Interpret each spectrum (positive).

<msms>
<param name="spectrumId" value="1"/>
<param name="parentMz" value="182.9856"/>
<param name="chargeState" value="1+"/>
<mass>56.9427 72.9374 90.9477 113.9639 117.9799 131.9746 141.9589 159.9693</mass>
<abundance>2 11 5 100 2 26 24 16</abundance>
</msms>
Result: Reads as inorganic or metal-containing ion. Estimated probability 0.80. Elutes at 307 s.

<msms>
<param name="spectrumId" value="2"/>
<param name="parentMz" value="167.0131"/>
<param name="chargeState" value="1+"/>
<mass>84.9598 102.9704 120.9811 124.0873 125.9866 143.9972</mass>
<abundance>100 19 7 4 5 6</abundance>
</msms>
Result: Reads as inorganic or metal-containing ion. Estimated probability 0.80. Elutes at 314 s.

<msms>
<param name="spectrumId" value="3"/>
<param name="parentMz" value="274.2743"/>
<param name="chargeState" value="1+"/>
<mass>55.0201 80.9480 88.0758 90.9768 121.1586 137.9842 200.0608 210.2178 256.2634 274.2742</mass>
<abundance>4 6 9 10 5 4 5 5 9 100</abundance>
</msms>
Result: Losses from the precursor: H2O to 256.2634. Likely formula C16H35NO2 ([M+H]+, ion C16H36NO2+). Elutes at 304 s.

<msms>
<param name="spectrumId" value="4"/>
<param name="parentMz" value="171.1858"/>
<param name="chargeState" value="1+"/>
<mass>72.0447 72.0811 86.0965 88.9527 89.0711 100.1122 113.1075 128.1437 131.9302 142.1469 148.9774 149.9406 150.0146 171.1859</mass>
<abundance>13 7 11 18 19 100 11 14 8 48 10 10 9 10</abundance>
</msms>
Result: Likely formula C10H22N2 ([M+H]+, ion C10H23N2+). Estimated probability 0.88. Elutes at 301 s.
Candidates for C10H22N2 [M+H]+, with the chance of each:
N,N,N',N'-tetraethylethene-1,2-diamine, CCN(C=CN(CC)CC)CC 0.17
other 0.83

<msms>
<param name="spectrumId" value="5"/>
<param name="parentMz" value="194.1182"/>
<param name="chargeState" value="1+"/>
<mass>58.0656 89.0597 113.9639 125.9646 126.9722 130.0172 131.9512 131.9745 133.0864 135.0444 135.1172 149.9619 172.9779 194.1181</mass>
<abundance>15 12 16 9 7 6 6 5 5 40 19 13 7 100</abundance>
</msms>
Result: Losses from the precursor: C3H9N to 135.0444. Likely formula C11H15NO2 ([M+H]+, ion C11H16NO2+). A better scan would help confirm this. Estimated probability 0.74. Elutes at 320 s.

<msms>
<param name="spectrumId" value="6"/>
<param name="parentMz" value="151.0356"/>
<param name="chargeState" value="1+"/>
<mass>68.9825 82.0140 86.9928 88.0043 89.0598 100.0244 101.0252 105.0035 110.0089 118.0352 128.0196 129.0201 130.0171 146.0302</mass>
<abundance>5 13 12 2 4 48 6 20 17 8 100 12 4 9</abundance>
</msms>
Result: Reads as magnesium adduct ion (MgC5H7N2O2+). Estimated probability 0.79. Elutes at 304 s.

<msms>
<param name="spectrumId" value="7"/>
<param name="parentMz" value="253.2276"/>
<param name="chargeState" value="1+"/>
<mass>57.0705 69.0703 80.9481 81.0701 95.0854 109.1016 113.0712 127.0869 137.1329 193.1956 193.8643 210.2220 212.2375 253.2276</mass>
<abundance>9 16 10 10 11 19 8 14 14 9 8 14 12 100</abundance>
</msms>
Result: Losses from the precursor: HNCO to 210.2220. Tentative composition C15H29N2O+. Estimated probability 0.74. Elutes at 305 s.
Candidates, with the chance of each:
CC1(C)C2CCC(C2)C1(C)NC(=O)C[N+](C)(C)C as [M]+ 0.17
CC(C)C=C1CCCCC1N(C)C(=O)NC(C)C as [M+H]+ 0.17
CCC(C)=CCCC(C)=CC(=O)NCCCCN as [M+H]+ (in silico) 0.03
other 0.63

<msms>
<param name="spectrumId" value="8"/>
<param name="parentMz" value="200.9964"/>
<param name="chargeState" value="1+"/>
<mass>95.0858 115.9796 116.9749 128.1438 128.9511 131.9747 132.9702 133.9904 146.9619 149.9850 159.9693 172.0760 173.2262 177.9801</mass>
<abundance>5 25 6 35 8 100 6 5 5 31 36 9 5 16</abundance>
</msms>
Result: Reads as inorganic or metal-containing ion. Estimated probability 0.80. Elutes at 304 s.

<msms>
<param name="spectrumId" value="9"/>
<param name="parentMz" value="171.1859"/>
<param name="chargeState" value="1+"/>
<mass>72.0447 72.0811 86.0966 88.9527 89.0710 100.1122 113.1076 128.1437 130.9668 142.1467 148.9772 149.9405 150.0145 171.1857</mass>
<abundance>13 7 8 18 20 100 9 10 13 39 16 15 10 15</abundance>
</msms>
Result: Likely formula C10H22N2 ([M+H]+, ion C10H23N2+). Estimated probability 0.87. Elutes at 321 s.
Candidates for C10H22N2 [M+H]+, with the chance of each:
N,N,N',N'-tetraethylethene-1,2-diamine, CCN(C=CN(CC)CC)CC 0.17
other 0.83

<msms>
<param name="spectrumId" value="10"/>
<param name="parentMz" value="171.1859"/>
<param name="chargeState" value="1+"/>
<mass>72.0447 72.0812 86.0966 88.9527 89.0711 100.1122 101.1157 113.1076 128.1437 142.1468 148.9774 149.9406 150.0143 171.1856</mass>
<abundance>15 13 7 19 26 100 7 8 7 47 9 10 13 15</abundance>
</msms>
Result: Likely formula C10H22N2 ([M+H]+, ion C10H23N2+). Estimated probability 0.88. Elutes at 311 s.
Candidates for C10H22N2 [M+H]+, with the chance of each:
N,N,N',N'-tetraethylethene-1,2-diamine, CCN(C=CN(CC)CC)CC 0.17
other 0.83

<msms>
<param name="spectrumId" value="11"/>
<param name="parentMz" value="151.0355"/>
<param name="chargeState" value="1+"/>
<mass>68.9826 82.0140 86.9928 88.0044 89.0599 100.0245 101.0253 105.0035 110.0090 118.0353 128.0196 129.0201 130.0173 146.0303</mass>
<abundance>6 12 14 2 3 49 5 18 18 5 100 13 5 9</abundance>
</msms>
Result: Reads as magnesium adduct ion (MgC5H7N2O2+). Estimated probability 0.79. Elutes at 325 s.

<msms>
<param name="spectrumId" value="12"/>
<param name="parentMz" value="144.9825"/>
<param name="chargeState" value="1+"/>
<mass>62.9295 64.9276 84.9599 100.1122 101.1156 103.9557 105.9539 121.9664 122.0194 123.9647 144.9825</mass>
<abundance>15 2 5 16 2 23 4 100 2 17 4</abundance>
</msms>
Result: Reads as inorganic or metal-containing ion. Estimated probability 0.80. Elutes at 321 s.

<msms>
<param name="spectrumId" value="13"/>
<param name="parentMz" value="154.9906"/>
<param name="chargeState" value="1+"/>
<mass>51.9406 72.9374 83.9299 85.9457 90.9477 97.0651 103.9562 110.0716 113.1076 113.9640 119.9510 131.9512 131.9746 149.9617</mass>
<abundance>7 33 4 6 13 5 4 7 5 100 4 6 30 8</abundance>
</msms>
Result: Reads as inorganic or metal-containing ion. Estimated probability 0.80. Elutes at 305 s.

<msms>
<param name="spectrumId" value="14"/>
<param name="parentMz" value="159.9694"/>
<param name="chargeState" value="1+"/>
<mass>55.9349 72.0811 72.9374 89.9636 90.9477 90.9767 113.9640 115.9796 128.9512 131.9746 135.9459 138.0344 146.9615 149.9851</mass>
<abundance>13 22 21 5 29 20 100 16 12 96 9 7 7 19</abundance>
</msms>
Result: Reads as inorganic or metal-containing ion. Estimated probability 0.80. Elutes at 306 s.

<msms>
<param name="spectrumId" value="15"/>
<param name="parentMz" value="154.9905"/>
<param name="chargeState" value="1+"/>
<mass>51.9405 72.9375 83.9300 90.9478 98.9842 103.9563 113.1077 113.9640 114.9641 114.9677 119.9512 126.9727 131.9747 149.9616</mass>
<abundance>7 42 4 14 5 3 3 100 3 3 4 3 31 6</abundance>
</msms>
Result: Reads as inorganic or metal-containing ion. Estimated probability 0.80. Elutes at 315 s.
